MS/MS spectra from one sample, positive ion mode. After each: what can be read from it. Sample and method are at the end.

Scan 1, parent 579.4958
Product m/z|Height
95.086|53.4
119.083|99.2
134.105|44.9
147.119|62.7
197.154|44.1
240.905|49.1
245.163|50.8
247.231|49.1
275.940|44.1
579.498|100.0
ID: Tentative composition C36H67O5+. Another ion of the same compound would help confirm this. Much of the strong signal is not assigned to this ion. Eluted at 522 s.

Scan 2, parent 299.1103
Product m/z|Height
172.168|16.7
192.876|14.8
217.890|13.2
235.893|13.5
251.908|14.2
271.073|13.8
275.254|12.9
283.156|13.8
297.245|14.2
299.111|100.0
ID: Tentative composition C12H20NaO7+. Another ion of the same compound would help confirm this. Eluted at 513 s.

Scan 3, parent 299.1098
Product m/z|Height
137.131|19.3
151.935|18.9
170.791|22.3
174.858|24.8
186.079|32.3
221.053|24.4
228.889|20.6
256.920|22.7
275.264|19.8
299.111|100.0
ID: Tentative composition C12H20NaO7+. Another ion of the same compound would help confirm this. Much of the strong signal is not assigned to this ion. Eluted at 517 s.

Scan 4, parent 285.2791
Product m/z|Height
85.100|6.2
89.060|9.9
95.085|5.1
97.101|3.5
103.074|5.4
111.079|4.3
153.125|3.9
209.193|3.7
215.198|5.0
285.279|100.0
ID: Composition C18H37O2+; not identified further. Eluted at 511 s.

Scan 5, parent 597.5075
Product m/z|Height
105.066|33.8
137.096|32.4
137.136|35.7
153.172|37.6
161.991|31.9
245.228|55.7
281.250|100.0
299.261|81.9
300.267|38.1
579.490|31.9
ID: Tentative composition C36H69O6+. A better scan would help confirm this. Much of the strong signal is not assigned to this ion. Eluted at 520 s.

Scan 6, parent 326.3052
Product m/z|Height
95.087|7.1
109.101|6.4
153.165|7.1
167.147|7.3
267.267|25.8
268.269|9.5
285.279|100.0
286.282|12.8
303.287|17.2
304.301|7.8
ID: Composition C20H40NO2+; not identified further. A better scan would help confirm this. Eluted at 512 s.
Annotated peaks: 109.101: C8H13+; 153.165: C11H21+; 267.267: C18H35O+; 285.279: C18H37O2+
Chance of each structure for C20H36O2 [M+NH4]+: Sclareol, C=CC(C)(O)CCC1C(C)(O)CCC2C(C)(C)CCCC21C, p=0.26; none of these, p=0.74

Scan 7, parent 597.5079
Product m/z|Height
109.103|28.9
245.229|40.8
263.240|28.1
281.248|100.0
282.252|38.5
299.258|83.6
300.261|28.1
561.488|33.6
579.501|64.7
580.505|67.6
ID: Tentative composition C36H69O6+. Eluted at 521 s.
Annotated peaks: 281.248: C18H33O2+; 299.258: C18H35O3+; 561.488: C36H65O4+; 579.501: C36H67O5+

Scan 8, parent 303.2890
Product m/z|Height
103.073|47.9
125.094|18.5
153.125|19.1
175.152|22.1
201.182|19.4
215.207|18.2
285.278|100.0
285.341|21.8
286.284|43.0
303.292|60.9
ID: Tentative composition C18H39O3+. Much of the strong signal is not assigned to this ion. Eluted at 511 s.

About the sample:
Source given for the study: Homo sapiens
Instrument: maXis
Method: UPLC-Q-TOF maXis positive mode
Material: personal beauty product
Data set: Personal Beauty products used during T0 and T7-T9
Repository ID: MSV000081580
